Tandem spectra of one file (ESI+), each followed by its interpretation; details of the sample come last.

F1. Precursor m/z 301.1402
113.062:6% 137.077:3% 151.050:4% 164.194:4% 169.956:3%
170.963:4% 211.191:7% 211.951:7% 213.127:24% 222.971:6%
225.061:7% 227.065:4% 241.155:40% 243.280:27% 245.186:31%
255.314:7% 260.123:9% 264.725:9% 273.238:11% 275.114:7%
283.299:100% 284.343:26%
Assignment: Best ion formula, uncertain: C16H22NaO4+. This scan alone may not settle the call. Much of the strong signal is not assigned to this ion. Retention 1582 s.

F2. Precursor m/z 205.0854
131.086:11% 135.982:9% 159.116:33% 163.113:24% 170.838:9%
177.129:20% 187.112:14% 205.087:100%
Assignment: Best ion formula, uncertain: C12H13O3+. This scan alone may not settle the call. Retention 1582 s.

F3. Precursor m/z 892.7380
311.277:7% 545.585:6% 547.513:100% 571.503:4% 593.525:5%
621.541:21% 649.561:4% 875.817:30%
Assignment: Composition C57H98NO6+; not identified further. This scan alone may not settle the call. Retention 1584 s.

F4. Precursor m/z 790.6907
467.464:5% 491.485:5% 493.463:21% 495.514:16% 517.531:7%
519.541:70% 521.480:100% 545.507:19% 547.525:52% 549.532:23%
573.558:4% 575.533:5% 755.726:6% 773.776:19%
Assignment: Assigned ions: 573.558 C39H73O2+, 495.514 C33H67O2+, 493.463 C32H61O3+. Best ion formula, uncertain: C49H92NO6+. Retention 1587 s.

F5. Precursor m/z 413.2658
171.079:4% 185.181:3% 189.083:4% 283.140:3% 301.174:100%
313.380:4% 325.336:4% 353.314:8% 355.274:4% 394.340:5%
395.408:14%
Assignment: Best ion formula, uncertain: C24H38NaO4+. Much of the strong signal is not assigned to this ion. Retention 1588 s.

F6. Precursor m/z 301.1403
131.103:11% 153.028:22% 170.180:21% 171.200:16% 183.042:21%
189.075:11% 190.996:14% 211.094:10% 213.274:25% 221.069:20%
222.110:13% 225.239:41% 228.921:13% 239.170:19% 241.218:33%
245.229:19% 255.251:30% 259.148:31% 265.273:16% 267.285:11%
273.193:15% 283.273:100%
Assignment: Best ion formula, uncertain: C16H22NaO4+. This scan alone may not settle the call. Much of the strong signal is not assigned to this ion. Retention 1591 s.

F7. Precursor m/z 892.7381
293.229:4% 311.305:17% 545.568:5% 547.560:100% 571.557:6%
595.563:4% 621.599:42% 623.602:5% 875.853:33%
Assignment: Best ion formula, uncertain: C57H98NO6+. This scan alone may not settle the call. Much of the strong signal is not assigned to this ion. Retention 1594 s.

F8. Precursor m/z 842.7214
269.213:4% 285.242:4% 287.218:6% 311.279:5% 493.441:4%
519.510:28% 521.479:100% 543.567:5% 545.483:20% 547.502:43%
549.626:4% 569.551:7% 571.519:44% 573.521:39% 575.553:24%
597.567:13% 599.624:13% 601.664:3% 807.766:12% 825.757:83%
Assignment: Best ion formula, uncertain: C53H96NO6+. Retention 1603 s.

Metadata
Species: Homo sapiens
Instrument: LTQ Orbitrap Velos
Study design: Human hepatocarcinoma cells (Huh7) were infected with Ebola virus or mock-treated and sampled over a 0-72 h time course for lipidomics. The design compares infected cells with time-matched mock controls.
Method: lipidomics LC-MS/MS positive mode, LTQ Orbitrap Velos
Treatment: mock infection (no virus)
Time: 24 h
Material: hepatocarcinoma cell line cells
Extract: chloroform/methanol lipid phase (MPLEx)
Title: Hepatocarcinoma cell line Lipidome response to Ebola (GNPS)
